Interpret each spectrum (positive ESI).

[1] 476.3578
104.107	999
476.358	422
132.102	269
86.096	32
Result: Best ion formula, uncertain: C25H50NO7+. Elutes at 1029 s.
Peak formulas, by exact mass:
- 104.107 C5H14NO+
- 132.102 C6H14NO2+
- 476.358 precursor

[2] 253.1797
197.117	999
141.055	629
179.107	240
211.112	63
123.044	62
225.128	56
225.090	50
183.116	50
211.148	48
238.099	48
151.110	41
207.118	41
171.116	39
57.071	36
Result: Likely formula C15H24O3 ([M+H]+, ion C15H25O3+). Elutes at 1030 s.
Peak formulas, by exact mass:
- 123.044 C7H7O2+
- 141.055 C7H9O3+
- 179.107 C11H15O2+
- 183.116 C14H15+
- 197.117 C11H17O3+

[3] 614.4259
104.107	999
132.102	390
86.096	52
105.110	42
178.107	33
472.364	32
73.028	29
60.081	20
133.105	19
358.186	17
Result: Small ions: 132.102 C6H14NO2+, 104.107 C5H14NO+, 86.096 C5H12N+. Candidate ion formulas, none certain: C33H60NO9+ (score 0.76, explains 89%). Elutes at 1104 s.

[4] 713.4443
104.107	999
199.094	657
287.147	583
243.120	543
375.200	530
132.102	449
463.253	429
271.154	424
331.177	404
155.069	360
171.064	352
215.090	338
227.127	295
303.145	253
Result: Best ion formula, uncertain: C36H66NaO12+. Elutes at 1122 s.
Peak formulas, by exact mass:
- 155.069 C6H12NaO3+
- 171.064 C6H12NaO4+
- 199.094 C8H16NaO4+
- 215.090 C8H16NaO5+
- 227.127 C12H19O4+
- 243.120 C10H20NaO5+
- 271.154 C14H23O5+
- 287.147 C12H24NaO6+
- 375.200 C16H32NaO8+
- 463.253 C22H39O10+
Candidates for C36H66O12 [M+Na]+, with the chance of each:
- 0.24 Octoxynol-11, CC(C)(C)CC(C)(C)c1ccc(OCCOCCOCCOCCOCCOCCOCCOCCOCCOCCOCCO)cc1
- 0.76 not listed

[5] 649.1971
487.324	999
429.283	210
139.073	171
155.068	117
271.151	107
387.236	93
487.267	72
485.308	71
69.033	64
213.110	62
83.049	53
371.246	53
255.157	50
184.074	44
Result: Small ions: 83.049 C5H7O+, 69.033 C4H5O+. Elutes at 1136 s.

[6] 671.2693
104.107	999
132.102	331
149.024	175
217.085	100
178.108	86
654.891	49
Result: Small ions: 132.102 C6H14NO2+, 104.107 C5H14NO+. Elutes at 1147 s.

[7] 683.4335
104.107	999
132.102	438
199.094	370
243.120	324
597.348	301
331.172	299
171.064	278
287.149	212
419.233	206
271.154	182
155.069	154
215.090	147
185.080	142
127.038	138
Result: The ion is C35H64NaO11+. This ion alone may not settle the call. Elutes at 1162 s.

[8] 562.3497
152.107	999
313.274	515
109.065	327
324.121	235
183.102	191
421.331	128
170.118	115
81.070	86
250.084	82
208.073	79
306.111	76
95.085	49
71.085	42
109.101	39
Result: Neutral losses: C2H8NO4P to 421.331. Small ions: 170.118 C9H16NO2+, 152.107 C9H14NO+, 109.065 C7H9O+, 81.070 C6H9+. Candidate ion formulas, none certain: C28H53NO8P+ (score 0.29, explains 100%). Elutes at 1189 s.

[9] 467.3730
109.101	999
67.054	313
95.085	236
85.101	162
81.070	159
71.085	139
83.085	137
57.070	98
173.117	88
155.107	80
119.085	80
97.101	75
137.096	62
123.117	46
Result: Best ion formula, uncertain: C28H51O5+. Elutes at 1190 s.
Peak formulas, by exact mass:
- 57.070 C4H9+
- 67.054 C5H7+
- 71.085 C5H11+
- 81.070 C6H9+
- 83.085 C6H11+
- 85.101 C6H13+
- 95.085 C7H11+
- 97.101 C7H13+
- 109.101 C8H13+
- 119.085 C9H11+
- 123.117 C9H15+
- 137.096 C9H13O+
- 155.107 C9H15O2+
- 173.117 C9H17O3+

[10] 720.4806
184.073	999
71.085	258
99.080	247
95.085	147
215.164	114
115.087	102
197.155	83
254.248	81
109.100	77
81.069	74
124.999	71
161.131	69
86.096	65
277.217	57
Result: Probably PS 31:1, C37H70NO10P, as [M+H]+. Elutes at 1234 s.
Peak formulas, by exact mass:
- 71.085 C5H11+
- 81.069 C6H9+
- 86.096 C5H12N+
- 95.085 C7H11+
- 99.080 C6H11O+
- 109.100 C8H13+
- 124.999 C2H6O4P+
- 184.073 C5H15NO4P+
- 215.164 C12H23O3+
- 254.248 C16H32NO+

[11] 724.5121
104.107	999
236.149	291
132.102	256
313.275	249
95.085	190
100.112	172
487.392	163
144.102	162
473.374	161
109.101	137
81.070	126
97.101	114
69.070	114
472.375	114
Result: Best ion formula, uncertain: C37H75NO10P+. Elutes at 1257 s.
Peak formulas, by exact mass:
- 69.070 C5H9+
- 81.070 C6H9+
- 95.085 C7H11+
- 97.101 C7H13+
- 109.101 C8H13+
- 236.149 C10H22NO5+
- 313.275 C22H35N+•
- 473.374 C27H54O4P+

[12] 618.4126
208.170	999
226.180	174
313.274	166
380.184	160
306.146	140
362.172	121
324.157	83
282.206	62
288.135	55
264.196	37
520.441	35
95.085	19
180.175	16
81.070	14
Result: Candidate ion formulas, none certain: C32H61NO8P+ (score 0.68, explains 91%). The first would be C32H60NO8P as [M+H]+. If C32H61NO8P+: peaks explained: 380.184 C16H31NO7P+, 362.172 C16H29NO6P+, 324.157 C13H27NO6P+, 313.274 C19H37O3+, 306.146 C13H25NO5P+, 288.135 C13H23NO4P+, 282.206 C16H28NO3+, 226.180 C13H24NO2+, 208.170 C13H22NO+. Elutes at 1259 s.

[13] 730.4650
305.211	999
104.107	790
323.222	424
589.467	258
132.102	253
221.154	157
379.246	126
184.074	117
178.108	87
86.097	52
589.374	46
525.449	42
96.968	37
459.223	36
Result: Best ion formula, uncertain: C38H69NO10P+. This scan alone may not settle the call. Elutes at 1260 s.
Peak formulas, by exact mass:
- 86.097 C5H12N+
- 104.107 C5H14NO+
- 132.102 C6H14NO2+
- 178.108 C7H16NO4+
- 184.074 C5H15NO4P+
- 221.154 C14H21O2+
- 305.211 C19H29O3+
- 323.222 C19H31O4+

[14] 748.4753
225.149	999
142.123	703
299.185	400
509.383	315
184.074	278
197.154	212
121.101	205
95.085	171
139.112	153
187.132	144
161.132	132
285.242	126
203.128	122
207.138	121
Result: Best ion formula, uncertain: C38H71NO11P+. This ion alone may not settle the call. Elutes at 1260 s.
Peak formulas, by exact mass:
- 95.085 C7H11+
- 121.101 C9H13+
- 139.112 C9H15O+
- 142.123 C8H16NO+
- 161.132 C12H17+
- 184.074 C5H15NO4P+
- 187.132 C10H19O3+
- 197.154 C12H21O2+
- 203.128 C10H19O4+
- 207.138 C13H19O2+
- 225.149 C13H21O3+
- 285.242 C17H33O3+
- 299.185 C16H27O5+
- 509.383 C30H53O6+

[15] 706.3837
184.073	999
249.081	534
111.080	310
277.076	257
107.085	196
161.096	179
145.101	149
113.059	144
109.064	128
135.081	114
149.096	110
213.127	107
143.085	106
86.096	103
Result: Small ions: 149.096 C10H13O+, 145.101 C11H13+, 143.085 C11H11+, 135.081 C9H11O+, 113.059 C6H9O2+, 111.080 C7H11O+, 109.064 C7H9O+, 107.085 C8H11+, 86.096 C5H12N+. Candidate ion formulas, none certain: C34H62NO10P2+ (score 0.18, explains 100%). Elutes at 1266 s.

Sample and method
Source given for the study: environmental samples
Instrument: Q Exactive
Preparation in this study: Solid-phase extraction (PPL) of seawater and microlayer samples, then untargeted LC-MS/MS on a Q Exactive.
Setting: seaspray mesocosm
Material: total organic matter
Extract: solid-phase extraction (PPL)
Dataset: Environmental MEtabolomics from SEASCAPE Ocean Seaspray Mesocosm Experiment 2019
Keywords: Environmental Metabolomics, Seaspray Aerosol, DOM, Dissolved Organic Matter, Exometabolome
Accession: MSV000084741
